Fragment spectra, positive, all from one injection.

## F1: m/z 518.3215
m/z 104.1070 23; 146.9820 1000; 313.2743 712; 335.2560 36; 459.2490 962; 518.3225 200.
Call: Tentatively the lipid LPC 16:0 (C24H50NO7P, [M+Na]+). RT = 7.3 min.
Peaks:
  146.9820 C2H5NaO4P+
  313.2743 C19H37O3+
  459.2490 C21H41NaO7P+ (loss of C3H9N)
  518.3225 C24H50NNaO7P+ (precursor)

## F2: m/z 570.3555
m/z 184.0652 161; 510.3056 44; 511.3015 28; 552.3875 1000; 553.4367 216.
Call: Composition C30H53NO7P+; not identified further. This scan alone may not settle the call. Some main peaks are unassigned, so the spectrum may be mixed. RT = 7.4 min

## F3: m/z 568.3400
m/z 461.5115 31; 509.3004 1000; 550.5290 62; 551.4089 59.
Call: Likely formula C28H52NO7P ([M+Na]+, ion C28H52NNaO7P+). This scan alone may not settle the call. RT = 7.4 min

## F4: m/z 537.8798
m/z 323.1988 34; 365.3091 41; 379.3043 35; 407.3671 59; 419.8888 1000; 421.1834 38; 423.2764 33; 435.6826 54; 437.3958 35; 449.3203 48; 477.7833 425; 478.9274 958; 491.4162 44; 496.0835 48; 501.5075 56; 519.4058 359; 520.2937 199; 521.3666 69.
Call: Reads as inorganic or metal-containing ion. This scan alone may not settle the call. RT = 7.4 min

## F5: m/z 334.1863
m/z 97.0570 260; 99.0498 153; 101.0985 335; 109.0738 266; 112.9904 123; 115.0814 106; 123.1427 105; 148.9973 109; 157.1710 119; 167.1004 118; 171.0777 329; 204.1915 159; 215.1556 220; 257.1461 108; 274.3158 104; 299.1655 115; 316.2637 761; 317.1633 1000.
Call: Composition C15H28NO7+; not identified further. This scan alone may not settle the call. RT = 7.5 min

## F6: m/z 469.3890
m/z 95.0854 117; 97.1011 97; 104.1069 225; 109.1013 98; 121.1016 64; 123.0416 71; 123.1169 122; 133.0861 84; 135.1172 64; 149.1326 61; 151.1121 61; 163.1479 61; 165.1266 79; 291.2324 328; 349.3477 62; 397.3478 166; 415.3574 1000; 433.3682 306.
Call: Tentative composition C28H53O5+. RT = 7.5 min.
Peaks:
  95.0854 C7H11+
  97.1011 C7H13+
  109.1013 C8H13+
  121.1016 C9H13+
  123.1169 C9H15+
  135.1172 C10H15+
  149.1326 C11H17+
  151.1121 C10H15O+
  163.1479 C12H19+
  165.1266 C11H17O+
  349.3477 C24H45O+ (loss of C4H8O4)
  397.3478 C28H45O+ (loss of H8O4)
  415.3574 C28H47O2+ (loss of 3 H2O)
  433.3682 C28H49O3+ (loss of 2 H2O)

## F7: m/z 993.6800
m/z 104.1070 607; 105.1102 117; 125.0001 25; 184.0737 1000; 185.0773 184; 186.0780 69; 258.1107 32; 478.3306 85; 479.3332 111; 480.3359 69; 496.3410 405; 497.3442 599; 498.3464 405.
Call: Tentative composition C48H101N2O14P2+. The selected precursor is its M+2 isotope peak. RT = 7.6 min

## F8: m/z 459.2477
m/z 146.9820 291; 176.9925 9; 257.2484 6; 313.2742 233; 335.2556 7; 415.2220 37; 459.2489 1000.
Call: [M+Na]+ of C21H41O7P; a weak lead is C=COP(=O)(O)OCC(O)COC(=O)CCCCCCCCCCCCCCC or something close to it. Likely class: Glycerophospholipids. RT = 7.6 min.
Structure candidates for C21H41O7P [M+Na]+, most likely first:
  C=COP(=O)(O)OCC(O)COC(=O)CCCCCCCCCCCCCCC, p=25%
  CCCCCCCCCCCCCCCC(=O)OCC(O)COP1(=O)OCCO1 (in silico), p=10%
  something else, p=65%
Peaks:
  146.9820 C2H5NaO4P+
  313.2742 C19H37O3+ (loss of C2H4NaO4P)
  415.2220 C19H37NaO6P+ (loss of C2H4O)
  459.2489 C21H41NaO7P+ (precursor)

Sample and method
Mass spectrometer: LTQ Velos ETD
Study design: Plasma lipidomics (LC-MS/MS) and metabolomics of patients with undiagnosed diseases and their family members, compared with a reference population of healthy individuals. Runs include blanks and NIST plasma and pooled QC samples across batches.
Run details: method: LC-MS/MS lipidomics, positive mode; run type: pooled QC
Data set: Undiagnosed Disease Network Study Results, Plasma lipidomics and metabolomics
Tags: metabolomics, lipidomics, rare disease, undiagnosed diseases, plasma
